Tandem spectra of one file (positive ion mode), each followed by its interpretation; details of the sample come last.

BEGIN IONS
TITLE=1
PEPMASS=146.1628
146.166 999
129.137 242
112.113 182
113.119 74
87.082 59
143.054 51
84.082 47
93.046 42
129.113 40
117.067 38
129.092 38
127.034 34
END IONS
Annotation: Neutral losses: NH3 to 129.137. Eluted at 1.5 min.

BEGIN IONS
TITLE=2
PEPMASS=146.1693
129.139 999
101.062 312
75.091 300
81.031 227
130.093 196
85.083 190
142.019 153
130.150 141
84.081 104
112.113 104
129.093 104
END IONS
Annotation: Not annotated. Eluted at 1.6 min.

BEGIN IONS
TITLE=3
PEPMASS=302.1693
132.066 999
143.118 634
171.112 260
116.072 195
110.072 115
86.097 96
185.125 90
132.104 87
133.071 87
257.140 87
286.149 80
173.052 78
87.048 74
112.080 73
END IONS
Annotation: Likely formula C13H23N3O5 ([M+H]+, ion C13H24N3O5+). This scan alone may not settle the call. (p = 0.70). Eluted at 1.9 min.
Assigned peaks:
  86.097 C5H12N+
  110.072 C5H8N3+
  132.066 C5H10NO3+
  143.118 C7H15N2O+
Chance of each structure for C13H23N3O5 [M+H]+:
  CC(C)CC(NC(=O)CN)C(=O)N1CC(O)CC1C(=O)O, p=13%
  CCC(C)C(NC(=O)CN)C(=O)N1CC(O)CC1C(=O)O (in silico), p=3%
  none of these, p=84%

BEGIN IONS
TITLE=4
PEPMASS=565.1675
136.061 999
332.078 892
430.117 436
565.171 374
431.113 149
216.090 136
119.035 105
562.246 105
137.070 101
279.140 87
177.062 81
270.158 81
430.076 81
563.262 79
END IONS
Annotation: Likely formula C20H25N10O8P ([M+H]+, ion C20H26N10O8P+). Class: Purine nucleotides. (p = 0.80). Eluted at 2.0 min.
Assigned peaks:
  119.035 C5H3N4+
  177.062 C4H9N4O4+
  565.171 C20H26N10O8P+ precursor
Chance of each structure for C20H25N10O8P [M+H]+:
  dApdA, Nc1ncnc2c1ncn2C1CC(O)C(COP(=O)(O)OC2CC(n3cnc4c(N)ncnc43)OC2CO)O1, p=22%
  Nc1ncnc2c1ncn2C1CC(O)C(COP(=O)(O)OC2CC(CO)OC2n2cnc3c(N)ncnc32)O1, p=14%
  Nc1ncnc2c1ncn2C1CC(O)C(COP(=O)(O)OCC2OC(n3cnc4c(N)ncnc43)CC2O)O1, p=11%
  Cc1cn(C2CC(N=[N+]=[N-])C(COP(=O)(O)OCC3CCC(n4cnc5c(N)ncnc54)O3)O2)c(=O)[nH]c1=O, p=4%
  Nc1ncc2ncn(C3CC(OP(=O)(O)OCC4OC(n5cnc6c(N)ncnc65)CC4O)C(CO)O3)c2n1, p=4%
  none of these, p=45%

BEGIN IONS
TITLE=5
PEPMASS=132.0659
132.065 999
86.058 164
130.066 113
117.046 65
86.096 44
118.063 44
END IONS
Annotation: Ion formula C5H10NO3+; adduct and structure open. Eluted at 2.1 min.

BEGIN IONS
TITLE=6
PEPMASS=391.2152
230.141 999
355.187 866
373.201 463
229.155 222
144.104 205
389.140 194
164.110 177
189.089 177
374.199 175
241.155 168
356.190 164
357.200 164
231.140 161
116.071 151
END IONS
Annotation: Fragments with one fitting formula: 116.071 C5H10NO2+. Eluted at 2.3 min.

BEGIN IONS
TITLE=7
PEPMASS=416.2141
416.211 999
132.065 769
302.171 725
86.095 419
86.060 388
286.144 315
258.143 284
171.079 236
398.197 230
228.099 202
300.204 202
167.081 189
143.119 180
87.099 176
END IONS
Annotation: Fragments with one fitting formula: 143.119 C7H15N2O+, 132.065 C5H10NO3+, 86.060 C4H8NO+. Eluted at 2.3 min.

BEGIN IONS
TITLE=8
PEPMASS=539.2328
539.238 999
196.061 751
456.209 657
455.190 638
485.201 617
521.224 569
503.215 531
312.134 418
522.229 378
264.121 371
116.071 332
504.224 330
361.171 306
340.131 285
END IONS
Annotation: Neutral losses: H2O to 521.224, 3 H2O to 485.201. Fragments with one fitting formula: 116.071 C5H10NO2+. Eluted at 2.5 min.

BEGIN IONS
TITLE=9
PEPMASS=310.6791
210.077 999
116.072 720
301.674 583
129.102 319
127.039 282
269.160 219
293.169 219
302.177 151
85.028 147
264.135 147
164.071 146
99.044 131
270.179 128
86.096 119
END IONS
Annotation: Fragments with one fitting formula: 86.096 C5H12N+, 85.028 C4H5O2+. Eluted at 2.6 min.

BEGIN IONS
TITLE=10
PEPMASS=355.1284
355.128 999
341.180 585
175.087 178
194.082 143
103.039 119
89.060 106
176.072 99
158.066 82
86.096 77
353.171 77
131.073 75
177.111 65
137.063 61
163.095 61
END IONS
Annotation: Fragments with one fitting formula: 103.039 C4H7O3+, 89.060 C4H9O2+, 86.096 C5H12N+. Eluted at 2.6 min.

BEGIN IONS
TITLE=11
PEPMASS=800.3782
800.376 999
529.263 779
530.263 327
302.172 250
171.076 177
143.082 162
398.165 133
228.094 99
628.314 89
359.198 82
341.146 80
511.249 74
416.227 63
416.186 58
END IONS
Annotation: Fragments with one fitting formula: 171.076 C7H11N2O3+. Eluted at 2.7 min.

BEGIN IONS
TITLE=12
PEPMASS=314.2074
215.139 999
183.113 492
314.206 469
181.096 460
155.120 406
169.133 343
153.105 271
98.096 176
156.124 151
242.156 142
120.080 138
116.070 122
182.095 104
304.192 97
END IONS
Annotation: Best ion formula, uncertain: C15H28N3O4+. (p = 0.55). Eluted at 2.8 min.
Assigned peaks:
  98.096 C6H12N+
  116.070 C5H10NO2+
  169.133 C9H17N2O+
  182.095 C10H14O3+•
  183.113 C9H15N2O2+
  215.139 C10H19N2O3+
  314.206 C15H28N3O4+ precursor
Chance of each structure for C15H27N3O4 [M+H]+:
  Val-Pro-Val, CC(C)C(N)C(=O)N1CCCC1C(=O)NC(C(=O)O)C(C)C, p=21%
  CC(CC(=O)O)NC(=O)C1CCCCN1C(=O)C(N)C(C)C, p=4%
  none of these, p=75%

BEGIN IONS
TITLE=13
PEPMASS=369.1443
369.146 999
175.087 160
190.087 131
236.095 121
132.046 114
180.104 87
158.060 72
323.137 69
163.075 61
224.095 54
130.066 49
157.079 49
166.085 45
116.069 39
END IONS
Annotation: Likely formula C20H20N2O5 ([M+H]+, ion C20H21N2O5+). Eluted at 2.8 min.

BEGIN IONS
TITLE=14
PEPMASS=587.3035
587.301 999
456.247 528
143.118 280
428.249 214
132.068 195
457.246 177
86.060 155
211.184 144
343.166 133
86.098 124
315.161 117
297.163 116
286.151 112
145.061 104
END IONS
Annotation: Fragments with one fitting formula: 145.061 C5H9N2O3+, 86.060 C4H8NO+. Eluted at 2.8 min.

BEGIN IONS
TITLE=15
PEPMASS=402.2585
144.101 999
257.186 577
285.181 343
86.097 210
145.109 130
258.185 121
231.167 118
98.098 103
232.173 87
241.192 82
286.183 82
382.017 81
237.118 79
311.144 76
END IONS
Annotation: Likely formula C19H35N3O6 ([M+H]+, ion C19H36N3O6+). This scan alone may not settle the call. (p = 0.71). Eluted at 3.1 min.
Assigned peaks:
  86.097 C5H12N+
  144.101 C7H14NO2+
  241.192 C13H25N2O2+
  257.186 C13H25N2O3+
  258.185 C17H24NO+
  285.181 C14H25N2O4+
Chance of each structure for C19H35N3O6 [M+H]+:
  CCOC(=O)C(C)NC(=O)C(CC(C)C)NC(=O)C(CC(=O)NO)CC(C)C, p=15%
  CCOC(=O)C(C)NC(=O)C(CC(C)C)NC(=O)C(CC(C)C)N(O)C(C)=O, p=3%
  none of these, p=82%

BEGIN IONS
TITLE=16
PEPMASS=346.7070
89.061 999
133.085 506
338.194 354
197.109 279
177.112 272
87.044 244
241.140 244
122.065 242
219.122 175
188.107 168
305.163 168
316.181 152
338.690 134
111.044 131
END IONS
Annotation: Fragments with one fitting formula: 111.044 C6H7O2+, 87.044 C4H7O2+. Eluted at 3.2 min.

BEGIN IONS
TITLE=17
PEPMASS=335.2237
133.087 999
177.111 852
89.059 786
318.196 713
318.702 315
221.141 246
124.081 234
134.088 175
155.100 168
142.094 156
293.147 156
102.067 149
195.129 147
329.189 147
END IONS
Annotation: Fragments with one fitting formula: 133.087 C6H13O3+, 89.059 C4H9O2+. Eluted at 3.2 min.

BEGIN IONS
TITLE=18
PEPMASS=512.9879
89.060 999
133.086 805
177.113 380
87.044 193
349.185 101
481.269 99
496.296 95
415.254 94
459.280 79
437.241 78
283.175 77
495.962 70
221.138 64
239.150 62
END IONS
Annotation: Fragments with one fitting formula: 89.060 C4H9O2+, 87.044 C4H7O2+. Eluted at 3.7 min.

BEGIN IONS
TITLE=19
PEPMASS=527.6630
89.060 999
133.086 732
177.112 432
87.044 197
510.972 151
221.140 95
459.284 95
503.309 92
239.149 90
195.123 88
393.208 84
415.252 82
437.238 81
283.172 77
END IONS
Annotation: Fragments with one fitting formula: 89.060 C4H9O2+, 87.044 C4H7O2+. Eluted at 3.7 min.

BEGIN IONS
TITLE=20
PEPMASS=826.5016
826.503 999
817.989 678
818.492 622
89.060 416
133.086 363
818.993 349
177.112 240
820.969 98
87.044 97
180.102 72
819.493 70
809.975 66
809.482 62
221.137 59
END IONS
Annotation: Fragments with one fitting formula: 89.060 C4H9O2+, 87.044 C4H7O2+. Eluted at 3.8 min.

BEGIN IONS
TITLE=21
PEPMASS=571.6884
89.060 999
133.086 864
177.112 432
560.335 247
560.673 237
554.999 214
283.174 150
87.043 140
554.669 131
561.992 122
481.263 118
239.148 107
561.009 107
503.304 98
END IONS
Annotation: Fragments with one fitting formula: 89.060 C4H9O2+, 87.043 C4H7O2+. Eluted at 3.8 min.

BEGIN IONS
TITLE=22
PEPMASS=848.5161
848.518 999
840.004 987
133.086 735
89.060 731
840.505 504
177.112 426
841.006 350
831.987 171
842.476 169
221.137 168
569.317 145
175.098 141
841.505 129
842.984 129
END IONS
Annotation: Fragments with one fitting formula: 133.086 C6H13O3+, 89.060 C4H9O2+. Eluted at 3.8 min.

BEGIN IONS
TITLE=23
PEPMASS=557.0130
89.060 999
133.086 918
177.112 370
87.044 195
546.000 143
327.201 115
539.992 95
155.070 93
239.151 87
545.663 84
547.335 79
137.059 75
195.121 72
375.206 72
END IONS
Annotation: Fragments with one fitting formula: 89.060 C4H9O2+, 87.044 C4H7O2+. Eluted at 3.8 min.

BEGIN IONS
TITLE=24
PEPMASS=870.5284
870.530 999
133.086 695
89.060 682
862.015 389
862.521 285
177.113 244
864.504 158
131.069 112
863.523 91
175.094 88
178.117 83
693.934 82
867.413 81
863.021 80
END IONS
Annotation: Best ion formula, uncertain: C38H80NO20+. (p = 0.54). Eluted at 3.8 min.
Assigned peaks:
  89.060 C4H9O2+
  133.086 C6H13O3+
  177.113 C8H17O4+
  870.530 C38H80NO20+ precursor
Chance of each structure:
  NOCCOCCOCCOCCOCCOCCOCCOCCOCCOCCOCCOCCOCCOCCOCCOCCOCCOCCOCCO as [M+H]+, p=17%
  CC(=O)OCCOCCOCCOCCOCCOCCOCCOCCOCCOCCOCCOCCOCCOCCOCCOCCOCCOCCO as [M+NH4]+, p=6%
  none of these, p=77%

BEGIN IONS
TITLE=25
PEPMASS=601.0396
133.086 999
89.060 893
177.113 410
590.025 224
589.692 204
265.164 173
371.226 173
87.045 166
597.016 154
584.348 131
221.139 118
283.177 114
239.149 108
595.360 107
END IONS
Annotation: Fragments with one fitting formula: 133.086 C6H13O3+, 89.060 C4H9O2+. Eluted at 3.8 min.

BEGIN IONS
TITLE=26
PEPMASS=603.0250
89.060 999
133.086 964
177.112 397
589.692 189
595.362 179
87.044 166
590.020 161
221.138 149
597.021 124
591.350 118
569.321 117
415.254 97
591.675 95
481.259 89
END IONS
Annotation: Fragments with one fitting formula: 133.086 C6H13O3+, 89.060 C4H9O2+, 87.044 C4H7O2+. Eluted at 3.8 min.

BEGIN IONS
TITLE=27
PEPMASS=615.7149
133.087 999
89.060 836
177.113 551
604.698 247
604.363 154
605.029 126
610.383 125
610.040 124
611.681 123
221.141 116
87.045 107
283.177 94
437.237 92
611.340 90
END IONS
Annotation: Fragments with one fitting formula: 133.087 C6H13O3+, 89.060 C4H9O2+, 87.045 C4H7O2+. Eluted at 3.9 min.

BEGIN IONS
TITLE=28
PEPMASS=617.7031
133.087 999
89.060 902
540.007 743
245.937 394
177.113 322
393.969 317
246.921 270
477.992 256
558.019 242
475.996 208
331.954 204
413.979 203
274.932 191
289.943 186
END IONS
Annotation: Fragments with one fitting formula: 133.087 C6H13O3+, 89.060 C4H9O2+. Eluted at 3.9 min.

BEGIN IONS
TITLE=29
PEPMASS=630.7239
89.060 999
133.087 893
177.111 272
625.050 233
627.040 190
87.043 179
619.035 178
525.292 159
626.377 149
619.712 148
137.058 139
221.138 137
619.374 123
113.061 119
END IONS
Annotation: Fragments with one fitting formula: 133.087 C6H13O3+, 89.060 C4H9O2+. Eluted at 3.9 min.

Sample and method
Organism: Homo sapiens
Instrument: maXis impact HD
Method: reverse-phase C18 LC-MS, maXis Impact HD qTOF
Material: stool (fecal swab)
Extract: 90% ethanol-water
Project: American Gut Phase 1 - Metabolomics
Keywords: human, stool, fecal, metabolome
MassIVE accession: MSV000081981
